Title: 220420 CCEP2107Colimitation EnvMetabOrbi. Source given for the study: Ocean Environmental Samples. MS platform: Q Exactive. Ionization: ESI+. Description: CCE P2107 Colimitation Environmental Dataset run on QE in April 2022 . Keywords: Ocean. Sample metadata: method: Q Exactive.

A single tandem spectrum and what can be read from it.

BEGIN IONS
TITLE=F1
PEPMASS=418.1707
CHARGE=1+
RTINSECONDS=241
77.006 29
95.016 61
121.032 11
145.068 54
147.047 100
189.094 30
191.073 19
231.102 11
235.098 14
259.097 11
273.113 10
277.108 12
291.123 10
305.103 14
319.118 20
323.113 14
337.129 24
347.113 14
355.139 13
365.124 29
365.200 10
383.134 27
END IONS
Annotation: Composition C18H28NO10+; not identified further. This scan alone may not settle the call. Much of the strong signal is not assigned to this ion.
